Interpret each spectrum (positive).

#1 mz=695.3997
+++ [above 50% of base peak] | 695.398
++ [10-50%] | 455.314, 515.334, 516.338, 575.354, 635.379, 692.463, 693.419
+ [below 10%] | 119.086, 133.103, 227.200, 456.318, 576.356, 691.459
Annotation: Neutral losses: C2H4O2 to 635.379. Small ions: 119.086 C9H11+. No confident formula. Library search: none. It comes off at 6.0 min.

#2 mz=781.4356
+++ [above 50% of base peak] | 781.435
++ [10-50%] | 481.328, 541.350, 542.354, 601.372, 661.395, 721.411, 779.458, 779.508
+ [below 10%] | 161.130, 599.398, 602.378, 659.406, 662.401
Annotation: Neutral losses: C6H12O6 to 601.372. No confident formula. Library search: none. It comes off at 6.0 min.

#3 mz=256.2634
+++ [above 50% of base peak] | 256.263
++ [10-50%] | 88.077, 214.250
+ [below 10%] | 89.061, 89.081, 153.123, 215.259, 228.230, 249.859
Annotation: Best ion formula, uncertain: C16H34NO+. It comes off at 6.0 min.

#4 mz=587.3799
+++ [above 50% of base peak] | 287.272 [C21H35+]
++ [10-50%] | 81.070 [C6H9+], 89.059 [C4H9O2+], 93.070 [C7H9+], 95.085 [C7H11+], 109.103, 123.117 [C9H15+], 133.100, 177.164 [C13H21+], 205.195 [C15H25+], 231.206, 285.255, 347.295 [C23H39O2+], 585.403
Annotation: Best ion formula, uncertain: C31H55O10+. It comes off at 6.0 min.

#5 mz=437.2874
+++ [above 50% of base peak] | 437.287 [C23H42NaO6+ (precursor)]
++ [10-50%] | 377.267 [C21H38NaO4+ (loss of C2H4O2)], 378.265
+ [below 10%] | 81.069, 93.069, 98.984, 135.120, 177.109, 227.187, 228.206, 232.217, 255.238, 261.262, 317.246 [C19H34NaO2+]
Annotation: Best ion formula, uncertain: C23H42NaO6+. It comes off at 6.0 min.

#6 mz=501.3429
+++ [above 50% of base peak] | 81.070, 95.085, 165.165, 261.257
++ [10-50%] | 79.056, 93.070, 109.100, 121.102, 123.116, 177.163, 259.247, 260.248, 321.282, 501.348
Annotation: Small ions: 93.070 C7H9+, 81.070 C6H9+. No confident formula. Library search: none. It comes off at 6.0 min.

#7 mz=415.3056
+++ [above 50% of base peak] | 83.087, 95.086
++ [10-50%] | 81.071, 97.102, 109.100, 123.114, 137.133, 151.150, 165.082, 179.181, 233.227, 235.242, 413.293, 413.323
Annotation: Best ion formula, uncertain: C23H43O6+. This ion alone may not settle the call. It comes off at 6.0 min.

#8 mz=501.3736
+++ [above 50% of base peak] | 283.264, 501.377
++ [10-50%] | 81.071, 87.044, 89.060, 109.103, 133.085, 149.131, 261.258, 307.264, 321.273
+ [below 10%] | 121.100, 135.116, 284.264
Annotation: Small ions: 89.060 C4H9O2+, 87.044 C4H7O2+. No confident formula. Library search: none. It comes off at 6.1 min.

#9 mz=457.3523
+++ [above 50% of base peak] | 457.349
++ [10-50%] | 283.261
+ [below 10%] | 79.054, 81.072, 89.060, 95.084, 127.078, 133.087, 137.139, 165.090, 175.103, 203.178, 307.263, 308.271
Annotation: Small ions: 89.060 C4H9O2+, 79.054 C6H7+. No confident formula. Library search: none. It comes off at 6.2 min.

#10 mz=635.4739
+++ [above 50% of base peak] | 171.138 [C10H19O2+], 227.200 [C14H27O2+]
++ [10-50%] | 228.203, 311.295 [C20H39O2+]
+ [below 10%] | 172.142, 199.170
Annotation: Tentatively CCCCCCCCCCCC(=O)OCCOCCOCCOCCOCCOCCOCCOC(=O)CCCCCCC or a related isomer (C34H66O10, [M+H]+). It comes off at 7.2 min.
Chance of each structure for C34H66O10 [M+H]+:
  CCCCCCCCCCCC(=O)OCCOCCOCCOCCOCCOCCOCCOC(=O)CCCCCCC: 0.69
  not listed: 0.31

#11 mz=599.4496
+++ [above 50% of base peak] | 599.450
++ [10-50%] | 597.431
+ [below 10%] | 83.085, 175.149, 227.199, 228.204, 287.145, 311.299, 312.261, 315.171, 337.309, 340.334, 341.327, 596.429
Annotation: Best ion formula, uncertain: C32H64NaO8+. This ion alone may not settle the call. It comes off at 7.8 min.

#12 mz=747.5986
+++ [above 50% of base peak] | 227.201 [C14H27O2+], 255.232 [C16H31O2+], 283.263 [C18H35O2+]
++ [10-50%] | 228.204, 256.235, 284.266
Annotation: [M+H]+ of C42H82O10; probably CCCCCCCCCCCCCCCC(=O)OCCOCCOCCOCCOCCOCCOCCOC(=O)CCCCCCCCCCC or a near isomer. It comes off at 9.0 min.

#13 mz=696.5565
+++ [above 50% of base peak] | 416.315 [C26H42NO3+]
++ [10-50%] | 76.040 [C2H6NO2+], 283.262, 323.272, 341.284 [C24H37O+], 417.320, 693.563, 694.569
+ [below 10%] | 119.086 [C9H11+], 133.101 [C10H13+], 135.117 [C10H15+], 149.136, 203.178, 342.286
Annotation: Tentatively CCCCCC=CCC=CCCCCCCCC(=O)OC1CCC2(C)C(CCC3C2CCC2(C)C(C(C)CCC(=O)NCC(=O)O)CCC32)C1 or a related isomer (C44H73NO5, [M+H]+). It comes off at 9.1 min.
Chance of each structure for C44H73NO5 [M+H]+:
  CCCCCC=CCC=CCCCCCCCC(=O)OC1CCC2(C)C(CCC3C2CCC2(C)C(C(C)CCC(=O)NCC(=O)O)CCC32)C1: 0.56
  not listed: 0.44

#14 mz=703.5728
+++ [above 50% of base peak] | 227.200 [C14H27O2+], 255.232 [C16H31O2+], 283.263 [C18H35O2+]
++ [10-50%] | 228.203, 256.235, 284.268
+ [below 10%] | 199.172
Annotation: [M+H]+ of C40H78O9; probably CCCCCCCCCCCCCCCC(=O)OCCOCCOCCOCCOCCOCCOC(=O)CCCCCCCCCCC or a near isomer. It comes off at 9.1 min.

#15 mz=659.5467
+++ [above 50% of base peak] | 227.200 [C14H27O2+], 255.231 [C16H31O2+], 283.263 [C18H35O2+]
++ [10-50%] | 228.203, 284.267
+ [below 10%] | 199.170, 256.236, 285.267, 311.293
Annotation: [M+H]+ of C38H74O8; probably CCCCCCCCCCCCCCCC(=O)OCCOCCOCCOCCOCCOC(=O)CCCCCCCCCCC or a near isomer. It comes off at 9.2 min.

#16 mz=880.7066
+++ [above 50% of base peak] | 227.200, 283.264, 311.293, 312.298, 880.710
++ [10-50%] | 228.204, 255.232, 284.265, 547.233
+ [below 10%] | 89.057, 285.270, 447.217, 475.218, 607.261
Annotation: Best ion formula, uncertain: C48H98NO12+. It comes off at 9.4 min.

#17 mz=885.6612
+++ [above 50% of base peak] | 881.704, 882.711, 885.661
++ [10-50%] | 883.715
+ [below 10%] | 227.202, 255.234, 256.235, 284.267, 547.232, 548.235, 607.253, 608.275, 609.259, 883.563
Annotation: Best ion formula, uncertain: C48H94NaO12+. This ion alone may not settle the call. Much of the strong signal is not assigned to this ion. It comes off at 9.4 min.

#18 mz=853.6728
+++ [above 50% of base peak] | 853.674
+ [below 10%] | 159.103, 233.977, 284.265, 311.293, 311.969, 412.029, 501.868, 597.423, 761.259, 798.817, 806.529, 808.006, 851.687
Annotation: Best ion formula, uncertain: C48H94NaO10+. This ion alone may not settle the call. It comes off at 9.5 min.

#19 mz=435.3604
+++ [above 50% of base peak] | 98.984 [H4O4P+]
++ [10-50%] | 116.995
+ [below 10%] | 89.058, 133.092, 137.065, 177.110, 196.079, 239.150, 264.156, 283.274, 287.133, 389.097, 433.355, 433.392
Annotation: Tentatively Tris(2-ethylhexyl)phosphate, CCCCC(CC)COP(=O)(OCC(CC)CCCC)OCC(CC)CCCC or a related isomer (C24H51O4P, [M+H]+). Likely class: Organic phosphoric acids and derivatives. It comes off at 10.0 min.
Chance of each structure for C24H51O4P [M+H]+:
  Tris(2-ethylhexyl)phosphate, CCCCC(CC)COP(=O)(OCC(CC)CCCC)OCC(CC)CCCC: 0.39
  didodecyl hydrogen phosphate, CCCCCCCCCCCCOP(=O)(O)OCCCCCCCCCCCC: 0.04
  trioctyl phosphate, CCCCCCCCOP(=O)(OCCCCCCCC)OCCCCCCCC: 0.03
  not listed: 0.54

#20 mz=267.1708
+++ [above 50% of base peak] | 98.984 [H4O4P+]
++ [10-50%] | 97.030, 111.114, 116.070, 251.211
Annotation: Ion C12H28O4P+, likely [M+H]+ of C12H27O4P; structure open. Likely class: Organic phosphoric acids and derivatives. This scan alone may not settle the call. It comes off at 11.7 min.
Chance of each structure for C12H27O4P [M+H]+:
  Tributyl phosphate, CCCCOP(=O)(OCCCC)OCCCC: 0.11
  Triisobutyl phosphate, CC(C)COP(=O)(OCC(C)C)OCC(C)C: 0.05
  not listed: 0.84

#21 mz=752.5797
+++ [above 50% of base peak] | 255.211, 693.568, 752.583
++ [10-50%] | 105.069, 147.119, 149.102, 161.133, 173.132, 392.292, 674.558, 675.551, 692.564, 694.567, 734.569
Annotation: Neutral losses: H2O to 734.569. Small ions: 173.132 C13H17+, 161.133 C12H17+, 105.069 C8H9+. No confident formula. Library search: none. It comes off at 11.8 min.

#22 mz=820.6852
+++ [above 50% of base peak] | 283.264 [C18H35O2+]
++ [10-50%] | 284.268, 820.689 [C46H94NO10+ (precursor)]
+ [below 10%] | 255.232 [C16H31O2+], 285.268, 311.293
Annotation: Best ion formula, uncertain: C46H94NO10+. It comes off at 11.9 min.
Chance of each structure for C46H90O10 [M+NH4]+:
  CCCCCCCCCCCCCCCC(=O)OCCOCCOCCOCCOCCOCCOCCOC(=O)CCCCCCCCCCCCCCC: 0.41
  not listed: 0.59

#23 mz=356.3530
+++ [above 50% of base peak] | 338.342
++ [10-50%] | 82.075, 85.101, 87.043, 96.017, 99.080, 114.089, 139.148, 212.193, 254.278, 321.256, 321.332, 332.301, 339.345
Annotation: Ion C22H46NO2+, likely [M+H]+ of C22H45NO2; structure open. It comes off at 12.0 min.

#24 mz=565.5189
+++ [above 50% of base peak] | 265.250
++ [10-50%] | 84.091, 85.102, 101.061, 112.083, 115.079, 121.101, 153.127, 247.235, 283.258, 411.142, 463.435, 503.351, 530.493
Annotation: Best ion formula, uncertain: C36H69O4+. It comes off at 12.0 min.

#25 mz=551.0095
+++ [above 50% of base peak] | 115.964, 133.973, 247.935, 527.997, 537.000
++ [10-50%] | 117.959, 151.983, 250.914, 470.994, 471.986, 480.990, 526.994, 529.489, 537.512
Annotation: Reads as inorganic or metal-containing ion. It comes off at 12.8 min.

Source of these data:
Organism or sample type: Homo sapiens
Acquired on: maXis
Run details: extract: 90% ethanol; material: feces (swab extract)
Title: AMG 500 09202016
Accession: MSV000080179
